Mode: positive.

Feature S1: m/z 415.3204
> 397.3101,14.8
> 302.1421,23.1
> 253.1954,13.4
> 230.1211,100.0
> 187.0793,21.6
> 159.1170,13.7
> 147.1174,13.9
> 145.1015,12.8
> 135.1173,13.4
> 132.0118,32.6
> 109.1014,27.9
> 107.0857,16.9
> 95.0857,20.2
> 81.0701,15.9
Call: Composition C27H43O3+; not identified further. It comes off at 3.9 min.
Peak assignments: 397.3101 C27H41O2+ loss of H2O; 253.1954 C19H25+; 159.1170 C12H15+; 147.1174 C11H15+; 145.1015 C11H13+; 135.1173 C10H15+; 109.1014 C8H13+; 107.0857 C8H11+; 95.0857 C7H11+; 81.0701 C6H9+

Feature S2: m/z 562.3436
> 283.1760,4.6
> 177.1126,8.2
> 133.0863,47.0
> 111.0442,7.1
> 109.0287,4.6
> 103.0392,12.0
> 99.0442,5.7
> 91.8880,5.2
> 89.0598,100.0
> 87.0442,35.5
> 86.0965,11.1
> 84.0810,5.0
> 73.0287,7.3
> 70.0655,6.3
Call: Ion C24H52NO13+, likely [M+NH4]+ of C24H48O13; structure open. It comes off at 3.2 min.
Peak assignments: 283.1760 C12H27O7+; 177.1126 C8H17O4+; 133.0863 C6H13O3+; 111.0442 C6H7O2+; 109.0287 C6H5O2+; 103.0392 C4H7O3+; 99.0442 C5H7O2+; 89.0598 C4H9O2+; 87.0442 C4H7O2+; 73.0287 C3H5O2+
Ranked candidates for C24H48O13 [M+NH4]+: COC(=O)CCOCCOCCOCCOCCOCCOCCOCCOCCOCCOCCO, p=40%; O=C(O)CCCOCCOCCOCCOCCOCCOCCOCCOCCOCCOCCO (in silico), p=4%; none of these, p=56%

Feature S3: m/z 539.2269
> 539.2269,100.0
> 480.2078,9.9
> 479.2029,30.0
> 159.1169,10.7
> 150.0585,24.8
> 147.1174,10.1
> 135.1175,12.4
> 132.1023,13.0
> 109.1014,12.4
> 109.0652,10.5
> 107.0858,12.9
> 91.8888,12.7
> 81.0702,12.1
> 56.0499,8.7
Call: Ion C28H36NaO9+, likely [M+Na]+ of C28H36O9; structure open. This ion alone may not settle the call. It comes off at 4.0 min.
Peak assignments: 539.2269 C28H36NaO9+ precursor; 159.1169 C12H15+; 147.1174 C11H15+; 135.1175 C10H15+; 109.1014 C8H13+; 109.0652 C7H9O+; 107.0858 C8H11+; 81.0702 C6H9+

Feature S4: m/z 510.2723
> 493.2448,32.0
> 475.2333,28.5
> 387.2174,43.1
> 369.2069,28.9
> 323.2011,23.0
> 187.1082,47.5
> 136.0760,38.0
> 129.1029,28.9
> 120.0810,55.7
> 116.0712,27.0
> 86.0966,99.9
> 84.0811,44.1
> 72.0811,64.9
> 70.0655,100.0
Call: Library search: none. Ranked ion formulas (unconfirmed): C27H36N5O5+ 0.31. Fragments with one fitting formula: 136.0760 C8H10NO+, 129.1029 C6H13N2O+, 120.0810 C8H10N+, 116.0712 C5H10NO2+, 86.0966 C5H12N+, 84.0811 C5H10N+, 72.0811 C4H10N+, 70.0655 C4H8N+. It comes off at 2.7 min.

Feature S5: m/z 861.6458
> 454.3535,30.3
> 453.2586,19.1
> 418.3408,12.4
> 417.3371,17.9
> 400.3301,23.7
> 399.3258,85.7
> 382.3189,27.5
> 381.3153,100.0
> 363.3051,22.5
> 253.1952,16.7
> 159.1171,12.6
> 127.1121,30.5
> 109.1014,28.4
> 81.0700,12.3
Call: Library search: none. No formula scored well. Fragments with one fitting formula: 159.1171 C12H15+, 127.1121 C8H15O+, 109.1014 C8H13+, 81.0700 C6H9+. It comes off at 4.3 min.

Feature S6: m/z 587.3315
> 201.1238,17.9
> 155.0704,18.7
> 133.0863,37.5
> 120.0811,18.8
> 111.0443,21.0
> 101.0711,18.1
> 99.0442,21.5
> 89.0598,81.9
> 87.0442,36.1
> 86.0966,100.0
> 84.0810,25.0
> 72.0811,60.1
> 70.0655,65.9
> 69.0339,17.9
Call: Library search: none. No formula scored well. Fragments with one fitting formula: 155.0704 C8H11O3+, 133.0863 C6H13O3+, 120.0811 C8H10N+, 111.0443 C6H7O2+, 101.0711 C4H9N2O+, 99.0442 C5H7O2+, 89.0598 C4H9O2+, 87.0442 C4H7O2+, 86.0966 C5H12N+, 84.0810 C5H10N+, 72.0811 C4H10N+, 70.0655 C4H8N+, 69.0339 C4H5O+. It comes off at 2.7 min.

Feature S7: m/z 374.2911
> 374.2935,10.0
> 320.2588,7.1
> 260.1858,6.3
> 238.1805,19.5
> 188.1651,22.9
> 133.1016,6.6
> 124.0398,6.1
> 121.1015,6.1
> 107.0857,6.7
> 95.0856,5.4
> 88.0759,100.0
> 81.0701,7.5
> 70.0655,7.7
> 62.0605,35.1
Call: Ion C20H40NO5+, likely [M+H]+ of C20H39NO5; structure open. A better scan would help confirm this. It comes off at 3.5 min.
Peak assignments: 374.2935 C20H40NO5+ precursor; 320.2588 C20H34NO2+ loss of 3 H2O; 260.1858 C13H26NO4+; 188.1651 C10H22NO2+; 133.1016 C10H13+; 124.0398 C6H6NO2+; 121.1015 C9H13+; 107.0857 C8H11+; 95.0856 C7H11+; 88.0759 C4H10NO+; 81.0701 C6H9+; 70.0655 C4H8N+; 62.0605 C2H8NO+

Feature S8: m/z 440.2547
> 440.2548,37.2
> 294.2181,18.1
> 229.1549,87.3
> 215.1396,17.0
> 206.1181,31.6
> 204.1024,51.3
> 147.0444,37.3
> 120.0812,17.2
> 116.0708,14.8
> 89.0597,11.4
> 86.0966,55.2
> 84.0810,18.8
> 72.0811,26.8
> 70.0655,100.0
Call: Tentative composition C25H34N3O4+. It comes off at 2.7 min.
Peak assignments: 440.2548 C25H34N3O4+ precursor; 294.2181 C16H28N3O2+; 229.1549 C11H21N2O3+; 215.1396 C10H19N2O3+; 206.1181 C12H16NO2+; 204.1024 C12H14NO2+; 147.0444 C9H7O2+; 120.0812 C8H10N+; 116.0708 C5H10NO2+; 86.0966 C5H12N+; 84.0810 C5H10N+; 72.0811 C4H10N+; 70.0655 C4H8N+

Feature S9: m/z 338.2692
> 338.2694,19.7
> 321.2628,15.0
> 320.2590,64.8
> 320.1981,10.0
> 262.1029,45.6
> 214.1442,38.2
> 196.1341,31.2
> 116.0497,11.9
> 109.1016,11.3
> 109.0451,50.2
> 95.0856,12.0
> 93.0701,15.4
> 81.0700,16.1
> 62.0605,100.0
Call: Tentatively the lipid NAE 18:3;O (C20H35NO3, [M+H]+). It comes off at 3.5 min.
Peak assignments: 338.2694 C20H36NO3+ precursor; 320.2590 C20H34NO2+ loss of H2O; 214.1442 C11H20NO3+; 196.1341 C11H18NO2+; 116.0497 C8H6N+; 109.1016 C8H13+; 95.0856 C7H11+; 93.0701 C7H9+; 81.0700 C6H9+; 62.0605 C2H8NO+

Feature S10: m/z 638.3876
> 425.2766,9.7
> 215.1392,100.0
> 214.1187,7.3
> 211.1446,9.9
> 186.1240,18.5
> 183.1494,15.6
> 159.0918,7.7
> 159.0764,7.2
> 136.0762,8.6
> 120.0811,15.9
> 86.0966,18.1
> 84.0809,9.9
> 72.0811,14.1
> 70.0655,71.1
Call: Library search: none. Ranked ion formulas (unconfirmed): C29H56N3O12+ 0.29. Fragments with one fitting formula: 159.0918 C10H11N2+, 159.0764 C6H11N2O3+, 136.0762 C8H10NO+, 120.0811 C8H10N+, 86.0966 C5H12N+, 84.0809 C5H10N+, 72.0811 C4H10N+, 70.0655 C4H8N+. It comes off at 2.9 min.

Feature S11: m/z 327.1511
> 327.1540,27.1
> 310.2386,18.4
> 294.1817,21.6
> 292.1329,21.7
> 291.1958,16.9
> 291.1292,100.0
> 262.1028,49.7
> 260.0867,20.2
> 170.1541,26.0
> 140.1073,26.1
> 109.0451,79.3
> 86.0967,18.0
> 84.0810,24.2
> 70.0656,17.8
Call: Ion C19H20FN2O2+, likely [M+H]+ of C19H19FN2O2; structure open. A better scan would help confirm this. It comes off at 2.9 min.
Peak assignments: 327.1540 C19H20FN2O2+ precursor; 291.1292 C19H16FN2+ loss of 2 H2O; 262.1028 C18H13FN+ loss of CH7NO2; 260.0867 C18H11FN+ loss of CH9NO2; 140.1073 C8H14NO+; 109.0451 C7H6F+; 86.0967 C5H12N+; 84.0810 C5H10N+; 70.0656 C4H8N+
Ranked candidates for C19H19FN2O2 [M+H]+: N#Cc1ccc2c(c1)COC2(CCCNCO)c1ccc(F)cc1, p=26%; CN(O)CCCC1(c2ccc(F)cc2)OCc2cc(C#N)ccc21 (in silico), p=5%; none of these, p=69%

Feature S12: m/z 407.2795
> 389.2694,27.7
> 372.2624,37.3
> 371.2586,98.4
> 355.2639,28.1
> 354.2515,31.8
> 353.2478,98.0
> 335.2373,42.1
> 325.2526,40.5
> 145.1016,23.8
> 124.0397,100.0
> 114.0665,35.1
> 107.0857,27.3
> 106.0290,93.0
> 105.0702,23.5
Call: Composition C24H39O5+; not identified further. It comes off at 3.8 min.
Peak assignments: 389.2694 C24H37O4+ loss of H2O; 371.2586 C24H35O3+ loss of 2 H2O; 353.2478 C24H33O2+ loss of 3 H2O; 335.2373 C24H31O+ loss of H8O4; 325.2526 C23H33O+ loss of CH6O4; 145.1016 C11H13+; 107.0857 C8H11+; 105.0702 C8H9+

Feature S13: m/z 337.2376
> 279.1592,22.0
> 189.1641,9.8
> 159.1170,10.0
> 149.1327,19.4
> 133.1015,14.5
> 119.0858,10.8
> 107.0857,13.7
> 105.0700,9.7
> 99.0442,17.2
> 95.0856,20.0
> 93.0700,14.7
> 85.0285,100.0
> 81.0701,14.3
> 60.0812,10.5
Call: Composition C20H33O4+; not identified further. A better scan would help confirm this. It comes off at 3.7 min.
Peak assignments: 279.1592 C16H23O4+ loss of C4H10; 189.1641 C14H21+; 159.1170 C12H15+; 149.1327 C11H17+; 133.1015 C10H13+; 119.0858 C9H11+; 107.0857 C8H11+; 105.0700 C8H9+; 99.0442 C5H7O2+; 95.0856 C7H11+; 93.0700 C7H9+; 85.0285 C4H5O2+; 81.0701 C6H9+

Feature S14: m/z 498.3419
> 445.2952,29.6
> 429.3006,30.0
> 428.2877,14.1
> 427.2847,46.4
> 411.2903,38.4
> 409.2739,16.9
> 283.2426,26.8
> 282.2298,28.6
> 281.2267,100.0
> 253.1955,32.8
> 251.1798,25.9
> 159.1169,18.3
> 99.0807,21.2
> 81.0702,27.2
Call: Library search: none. Ranked ion formulas (unconfirmed): C27H48NO7+ 0.11. Fragments with one fitting formula: 159.1169 C12H15+, 99.0807 C6H11O+, 81.0702 C6H9+. It comes off at 3.9 min.

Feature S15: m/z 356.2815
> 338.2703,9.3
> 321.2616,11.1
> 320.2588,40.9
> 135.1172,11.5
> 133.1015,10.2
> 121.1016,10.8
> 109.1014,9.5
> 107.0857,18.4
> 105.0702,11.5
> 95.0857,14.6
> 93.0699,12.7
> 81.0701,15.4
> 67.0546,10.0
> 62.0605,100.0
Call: Tentatively the lipid NAE 18:2;O2 (C20H37NO4, [M+H]+). It comes off at 4.0 min.
Peak assignments: 338.2703 C20H36NO3+ loss of H2O; 320.2588 C20H34NO2+ loss of 2 H2O; 135.1172 C10H15+; 133.1015 C10H13+; 121.1016 C9H13+; 109.1014 C8H13+; 107.0857 C8H11+; 105.0702 C8H9+; 95.0857 C7H11+; 93.0699 C7H9+; 81.0701 C6H9+; 67.0546 C5H7+; 62.0605 C2H8NO+

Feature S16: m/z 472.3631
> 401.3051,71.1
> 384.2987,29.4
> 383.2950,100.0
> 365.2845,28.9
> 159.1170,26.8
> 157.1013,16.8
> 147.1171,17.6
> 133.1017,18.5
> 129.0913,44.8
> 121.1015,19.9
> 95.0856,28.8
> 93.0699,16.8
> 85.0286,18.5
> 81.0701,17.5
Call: Tentative composition C26H50NO6+. It comes off at 3.4 min.
Peak assignments: 401.3051 C26H41O3+ loss of H9NO3; 383.2950 C26H39O2+ loss of H11NO4; 159.1170 C12H15+; 157.1013 C12H13+; 147.1171 C11H15+; 133.1017 C10H13+; 129.0913 C7H13O2+; 121.1015 C9H13+; 95.0856 C7H11+; 93.0699 C7H9+; 85.0286 C4H5O2+; 81.0701 C6H9+

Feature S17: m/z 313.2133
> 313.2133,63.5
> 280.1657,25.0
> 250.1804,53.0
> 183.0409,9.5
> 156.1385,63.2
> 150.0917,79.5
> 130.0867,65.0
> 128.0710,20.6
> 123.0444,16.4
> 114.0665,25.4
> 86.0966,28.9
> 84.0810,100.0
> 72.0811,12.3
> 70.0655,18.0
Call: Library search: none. Ranked ion formulas (unconfirmed): C16H29N2O4+ 0.72. Top candidate: [M+H]+ of C16H28N2O4. If C16H29N2O4+: assigned ions: 250.1804 C15H24NO2+, 156.1385 C9H18NO+, 150.0917 C9H12NO+, 130.0867 C6H12NO2+, 128.0710 C6H10NO2+, 123.0444 C7H7O2+, 86.0966 C5H12N+, 84.0810 C5H10N+, 72.0811 C4H10N+, 70.0655 C4H8N+. It comes off at 2.7 min.

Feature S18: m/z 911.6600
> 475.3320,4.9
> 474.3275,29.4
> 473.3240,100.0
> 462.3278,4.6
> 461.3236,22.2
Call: Tentatively the lipid CAR 18:2;O2 (C25H45NO6, [2M+H]+). This ion alone may not settle the call. It comes off at 4.2 min.
Peak assignments: 473.3240 C24H45N2O7+; 461.3236 C23H45N2O7+

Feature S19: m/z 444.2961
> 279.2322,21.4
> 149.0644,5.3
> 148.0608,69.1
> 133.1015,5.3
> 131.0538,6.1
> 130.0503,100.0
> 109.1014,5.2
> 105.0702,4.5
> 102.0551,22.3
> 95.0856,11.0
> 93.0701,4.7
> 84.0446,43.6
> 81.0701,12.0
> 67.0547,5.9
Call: [M+H]+ of C23H41NO7; a weak lead is 2-(17-carboxyheptadecanoylamino)pentanedioic acid, O=C(O)CCCCCCCCCCCCCCCCC(=O)NC(CCC(=O)O)C(=O)O or something close to it. It comes off at 3.9 min.
Peak assignments: 279.2322 C18H31O2+; 148.0608 C5H10NO4+; 133.1015 C10H13+; 130.0503 C5H8NO3+; 109.1014 C8H13+; 105.0702 C8H9+; 102.0551 C4H8NO2+; 95.0856 C7H11+; 93.0701 C7H9+; 84.0446 C4H6NO+; 81.0701 C6H9+; 67.0547 C5H7+
Ranked candidates for C23H41NO7 [M+H]+: 2-(17-carboxyheptadecanoylamino)pentanedioic acid, O=C(O)CCCCCCCCCCCCCCCCC(=O)NC(CCC(=O)O)C(=O)O, p=17%; O=C(O)CCC(NC(=O)CCCCCCCC1OC1CCCCCCCCO)C(=O)O (in silico), p=5%; CCCCCCC(O)CC1OC1CCCCCCCC(=O)NC(CCC(=O)O)C(=O)O (in silico), p=4%; none of these, p=74%

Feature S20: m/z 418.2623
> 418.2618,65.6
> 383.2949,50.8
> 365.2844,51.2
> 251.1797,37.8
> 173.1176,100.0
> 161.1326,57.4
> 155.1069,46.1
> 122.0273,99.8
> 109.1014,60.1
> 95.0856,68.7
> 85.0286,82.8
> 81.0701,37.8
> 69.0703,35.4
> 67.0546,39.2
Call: Ion C21H40NO5S+, likely [M+H]+ of C21H39NO5S; structure open. A better scan would help confirm this. It comes off at 3.9 min.
Peak assignments: 418.2618 C21H40NO5S+ precursor; 251.1797 C19H23+; 173.1176 C9H17O3+; 161.1326 C12H17+; 155.1069 C9H15O2+; 122.0273 C3H8NO2S+; 109.1014 C8H13+; 95.0856 C7H11+; 85.0286 C4H5O2+; 81.0701 C6H9+; 69.0703 C5H9+; 67.0546 C5H7+

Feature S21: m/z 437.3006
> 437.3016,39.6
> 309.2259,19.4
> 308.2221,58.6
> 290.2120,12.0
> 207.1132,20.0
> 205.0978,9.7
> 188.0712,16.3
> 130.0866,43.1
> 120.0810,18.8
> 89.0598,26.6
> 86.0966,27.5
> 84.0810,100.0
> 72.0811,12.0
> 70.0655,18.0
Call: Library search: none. Ranked ion formulas (unconfirmed): C24H41N2O5+ 0.27. Fragments with one fitting formula: 130.0866 C6H12NO2+, 120.0810 C8H10N+, 89.0598 C4H9O2+, 86.0966 C5H12N+, 84.0810 C5H10N+, 72.0811 C4H10N+, 70.0655 C4H8N+. It comes off at 3.0 min.

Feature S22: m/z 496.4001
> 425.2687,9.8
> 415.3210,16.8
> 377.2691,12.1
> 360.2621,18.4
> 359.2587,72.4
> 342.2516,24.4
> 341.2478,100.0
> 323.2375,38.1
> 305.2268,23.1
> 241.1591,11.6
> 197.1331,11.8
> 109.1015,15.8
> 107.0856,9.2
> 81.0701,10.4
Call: Tentative composition C29H54NO5+. Much of the strong signal is not assigned to this ion. It comes off at 4.1 min.

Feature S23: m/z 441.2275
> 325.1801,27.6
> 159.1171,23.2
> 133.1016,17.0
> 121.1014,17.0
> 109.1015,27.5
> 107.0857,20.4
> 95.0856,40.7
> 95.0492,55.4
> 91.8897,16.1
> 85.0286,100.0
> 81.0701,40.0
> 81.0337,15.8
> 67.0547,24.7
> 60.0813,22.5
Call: Tentative composition C26H33O6+. It comes off at 4.3 min.
Peak assignments: 325.1801 C21H25O3+; 159.1171 C12H15+; 133.1016 C10H13+; 121.1014 C9H13+; 109.1015 C8H13+; 107.0857 C8H11+; 95.0856 C7H11+; 95.0492 C6H7O+; 85.0286 C4H5O2+; 81.0701 C6H9+; 81.0337 C5H5O+; 67.0547 C5H7+

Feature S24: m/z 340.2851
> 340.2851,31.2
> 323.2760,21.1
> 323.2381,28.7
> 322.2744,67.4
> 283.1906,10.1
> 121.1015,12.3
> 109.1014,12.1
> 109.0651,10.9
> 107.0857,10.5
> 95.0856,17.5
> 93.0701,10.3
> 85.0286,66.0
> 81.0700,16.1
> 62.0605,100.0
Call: Ion C20H38NO3+, likely [M+H]+ of C20H37NO3; structure open. It comes off at 4.2 min.
Peak assignments: 340.2851 C20H38NO3+ precursor; 322.2744 C20H36NO2+ loss of H2O; 121.1015 C9H13+; 109.1014 C8H13+; 109.0651 C7H9O+; 107.0857 C8H11+; 95.0856 C7H11+; 93.0701 C7H9+; 85.0286 C4H5O2+; 81.0700 C6H9+; 62.0605 C2H8NO+

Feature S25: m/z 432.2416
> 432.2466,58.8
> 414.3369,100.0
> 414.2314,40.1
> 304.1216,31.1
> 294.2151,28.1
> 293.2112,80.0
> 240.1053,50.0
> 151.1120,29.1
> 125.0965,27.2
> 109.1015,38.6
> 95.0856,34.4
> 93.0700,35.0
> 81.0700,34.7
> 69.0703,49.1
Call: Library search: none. No formula scored well. Neutral losses: H2O to 414.2314. Fragments with one fitting formula: 151.1120 C10H15O+, 125.0965 C8H13O+, 109.1015 C8H13+, 95.0856 C7H11+, 93.0700 C7H9+, 81.0700 C6H9+, 69.0703 C5H9+. It comes off at 3.6 min.

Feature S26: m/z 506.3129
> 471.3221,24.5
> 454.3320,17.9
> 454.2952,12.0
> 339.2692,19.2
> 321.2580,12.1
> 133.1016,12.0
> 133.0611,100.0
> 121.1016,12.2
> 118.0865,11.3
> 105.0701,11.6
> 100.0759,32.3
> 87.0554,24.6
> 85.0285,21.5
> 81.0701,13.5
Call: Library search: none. Ranked ion formulas (unconfirmed): C29H40N5O3+ 0.21. Fragments with one fitting formula: 133.1016 C10H13+, 121.1016 C9H13+, 118.0865 C5H12NO2+, 105.0701 C8H9+, 100.0759 C5H10NO+, 87.0554 C3H7N2O+, 85.0285 C4H5O2+, 81.0701 C6H9+. It comes off at 4.1 min.

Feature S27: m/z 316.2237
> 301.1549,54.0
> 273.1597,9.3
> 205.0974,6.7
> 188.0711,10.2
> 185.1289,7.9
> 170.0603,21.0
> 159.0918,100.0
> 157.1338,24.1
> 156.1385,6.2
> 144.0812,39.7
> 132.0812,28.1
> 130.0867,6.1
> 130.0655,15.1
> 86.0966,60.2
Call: Tentative composition C15H30N3O4+. It comes off at 2.6 min.
Peak assignments: 185.1289 C9H17N2O2+; 170.0603 C11H8NO+; 159.0918 C10H11N2+; 157.1338 C8H17N2O+; 156.1385 C9H18NO+; 144.0812 C10H10N+; 132.0812 C9H10N+; 130.0867 C6H12NO2+; 130.0655 C9H8N+; 86.0966 C5H12N+

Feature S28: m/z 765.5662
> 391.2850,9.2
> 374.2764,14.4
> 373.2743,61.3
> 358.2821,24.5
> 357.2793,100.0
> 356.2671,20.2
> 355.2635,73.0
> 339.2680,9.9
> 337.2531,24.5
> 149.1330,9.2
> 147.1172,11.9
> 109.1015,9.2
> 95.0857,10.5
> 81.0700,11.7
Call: Tentative composition C48H77O7+. The call may need more than this one scan. It comes off at 4.6 min.
Peak assignments: 391.2850 C24H39O4+; 373.2743 C24H37O3+; 357.2793 C24H37O2+; 355.2635 C24H35O2+; 339.2680 C24H35O+; 337.2531 C24H33O+; 149.1330 C11H17+; 147.1172 C11H15+; 109.1015 C8H13+; 95.0857 C7H11+; 81.0700 C6H9+
Ranked candidates: CC(CCC(=O)OC1CCC2(C)C(C1)CC(O)C1C2CCC2(C)C(C(C)CCC(=O)O)CCC12)C1CCC2C3C(=O)CC4CC(O)CCC4(C)C3CCC12C as [M+H]+, p=12%; CC(CCC(=O)O)C1CCC2C3C(O)CC4CC(OC(=O)CCC(C)C5CCC6C7C(O)CC8CC(O)CCC8(C)C7CC(O)C56C)CCC4(C)C3CCC12C as [M+H-H2O]+, p=4%; none of these, p=84%

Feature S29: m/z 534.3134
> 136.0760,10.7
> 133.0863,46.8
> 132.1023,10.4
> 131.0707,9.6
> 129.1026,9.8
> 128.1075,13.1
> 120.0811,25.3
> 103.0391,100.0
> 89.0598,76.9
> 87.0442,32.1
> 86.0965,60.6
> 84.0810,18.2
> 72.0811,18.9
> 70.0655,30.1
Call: Tentative composition C22H48NO13+. It comes off at 2.7 min.
Peak assignments: 133.0863 C6H13O3+; 131.0707 C6H11O3+; 103.0391 C4H7O3+; 89.0598 C4H9O2+; 87.0442 C4H7O2+

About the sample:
Species: Homo sapiens
Acquired on: Q Exactive
Preparation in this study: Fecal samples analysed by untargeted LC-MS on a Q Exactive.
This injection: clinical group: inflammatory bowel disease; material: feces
Study: IBD Stool Samples Metabolomics
